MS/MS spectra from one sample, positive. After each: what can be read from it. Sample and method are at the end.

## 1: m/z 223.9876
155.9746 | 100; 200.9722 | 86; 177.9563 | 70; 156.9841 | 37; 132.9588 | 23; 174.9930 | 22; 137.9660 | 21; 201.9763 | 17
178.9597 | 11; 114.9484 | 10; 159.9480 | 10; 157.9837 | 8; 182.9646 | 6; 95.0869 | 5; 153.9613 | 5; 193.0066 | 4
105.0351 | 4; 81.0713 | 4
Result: Likely inorganic or metal-containing ion. (p = 0.80). RT = 503 s

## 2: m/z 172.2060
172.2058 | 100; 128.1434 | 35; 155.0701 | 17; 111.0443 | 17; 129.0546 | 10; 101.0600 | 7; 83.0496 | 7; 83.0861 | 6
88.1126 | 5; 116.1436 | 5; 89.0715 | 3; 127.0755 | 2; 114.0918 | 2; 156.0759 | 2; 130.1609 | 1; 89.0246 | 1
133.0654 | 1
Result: Best ion formula, uncertain: C11H26N+. This scan alone may not settle the call. RT = 500 s

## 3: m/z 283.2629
186.2217 | 100; 95.0859 | 97 [C7H11+ (C11H24O2 lost)]; 97.1016 | 96 [C7H13+ (C11H22O2 lost)]; 83.0860 | 92 [C6H11+]; 261.8946 | 74; 81.0712 | 71 [C6H9+]; 233.8996 | 70; 247.2417 | 61 [C18H31+ (2 H2O lost)]
85.1016 | 57 [C6H13+ (C12H22O2 lost)]; 109.1016 | 56 [C8H13+ (C10H22O2 lost)]; 121.1015 | 54 [C9H13+ (C9H22O2 lost)]; 149.1323 | 53 [C11H17+ (C7H18O2 lost)]; 135.1187 | 53; 107.0870 | 41 [C8H11+ (C10H24O2 lost)]; 111.1170 | 37 [C8H15+ (C10H20O2 lost)]; 93.0712 | 36 [C7H9+ (C11H26O2 lost)]
111.0809 | 36 [C7H11O+ (C11H24O lost)]; 97.0651 | 33 [C6H9O+ (C12H26O lost)]
Result: The ion is C18H35O2+. This scan alone may not settle the call. (p = 0.97). RT = 502 s

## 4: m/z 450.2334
155.0701 | 100 [C8H11O3+]; 433.2063 | 81 [C20H33O10+ (NH3 lost)]; 434.2096 | 22; 173.0807 | 22 [C8H13O4+]; 217.1068 | 18 [C10H17O5+]; 389.1798 | 11 [C18H29O9+ (C2H7NO lost)]; 111.0442 | 10 [C6H7O2+]; 156.0734 | 9
83.0496 | 5 [C5H7O+]; 129.0546 | 3; 127.0753 | 3; 435.2126 | 3; 390.1834 | 3; 345.1551 | 3; 199.0963 | 3; 261.1328 | 2
174.0841 | 2; 218.1104 | 2
Result: [M+NH4]+ of C20H32O10, probably 1,4,7,14,17,20-hexaoxacyclohexacosane-8,13,21,26-tetrone, O=C1CCCCC(=O)OCCOCCOC(=O)CCCCC(=O)OCCOCCO1. Likely class: Carboxylic acids and derivatives. (p = 0.74). RT = 500 s.
Structure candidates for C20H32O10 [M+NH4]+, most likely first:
- 1,4,7,14,17,20-hexaoxacyclohexacosane-8,13,21,26-tetrone, O=C1CCCCC(=O)OCCOCCOC(=O)CCCCC(=O)OCCOCCO1: 74%
- none of these: 26%

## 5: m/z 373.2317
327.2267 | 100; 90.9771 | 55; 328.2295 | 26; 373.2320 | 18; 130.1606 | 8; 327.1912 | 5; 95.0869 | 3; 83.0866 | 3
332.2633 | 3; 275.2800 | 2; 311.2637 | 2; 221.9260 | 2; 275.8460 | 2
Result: Mass differences fit CH2O2 to 327.2267. Fragments with one fitting formula: 130.1606 C8H20N+. RT = 501 s

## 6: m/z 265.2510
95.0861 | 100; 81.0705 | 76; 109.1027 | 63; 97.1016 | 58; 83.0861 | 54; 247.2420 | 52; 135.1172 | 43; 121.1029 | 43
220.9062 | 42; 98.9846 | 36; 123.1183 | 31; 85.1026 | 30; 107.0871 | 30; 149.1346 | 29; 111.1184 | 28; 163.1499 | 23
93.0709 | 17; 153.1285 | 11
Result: Mass differences fit H2O to 247.2420. Fragments with one fitting formula: 135.1172 C10H15+, 97.1016 C7H13+, 85.1026 C6H13+. RT = 502 s

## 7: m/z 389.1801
155.0701 | 100 [C8H11O3+]; 149.0232 | 91 [C8H5O3+]; 389.1801 | 36 [precursor]; 173.0807 | 32 [C8H13O4+]; 217.1066 | 18 [C10H17O5+ (C8H12O4 lost)]; 111.0443 | 15 [C6H7O2+]; 156.0736 | 11; 83.0497 | 8 [C5H7O+]
167.0334 | 8 [C8H7O4+]; 127.0755 | 6 [C7H11O2+]; 129.0547 | 6 [C6H9O3+]; 345.1578 | 4; 101.0601 | 4; 174.0836 | 3; 83.0859 | 3; 261.1328 | 3
184.8891 | 2; 113.0599 | 2
Result: [M+H]+ of C18H28O9; best candidate, uncertain: 1,4,7,14,17-pentaoxacyclotricosane-8,13,18,23-tetrone, O=C1CCCCC(=O)OCCOC(=O)CCCCC(=O)OCCOCCO1. (p = 0.65). RT = 501 s.
Structure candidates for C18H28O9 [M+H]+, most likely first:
- 1,4,7,14,17-pentaoxacyclotricosane-8,13,18,23-tetrone, O=C1CCCCC(=O)OCCOC(=O)CCCCC(=O)OCCOCCO1: 65%
- none of these: 35%

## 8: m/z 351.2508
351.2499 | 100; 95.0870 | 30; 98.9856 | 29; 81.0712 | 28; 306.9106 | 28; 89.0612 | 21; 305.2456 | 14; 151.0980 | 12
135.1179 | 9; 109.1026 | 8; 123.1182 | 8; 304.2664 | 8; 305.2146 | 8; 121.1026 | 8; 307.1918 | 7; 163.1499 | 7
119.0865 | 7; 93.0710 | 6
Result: Mass differences fit CH2O2 to 305.2456. Fragments with one fitting formula: 135.1179 C10H15+, 123.1182 C9H15+, 121.1026 C9H13+, 119.0865 C9H11+, 109.1026 C8H13+, 93.0710 C7H9+, 81.0712 C6H9+. RT = 500 s

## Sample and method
MS platform: Q Exactive
Study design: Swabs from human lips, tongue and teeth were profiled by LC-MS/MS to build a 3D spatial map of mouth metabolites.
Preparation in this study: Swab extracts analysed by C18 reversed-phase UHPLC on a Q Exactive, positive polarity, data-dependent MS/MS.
Method: C18 RP-UHPLC, Q Exactive, positive mode
Run type: standard
Dataset: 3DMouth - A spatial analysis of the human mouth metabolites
Keywords: Human, Swab, Mouth, Teeth
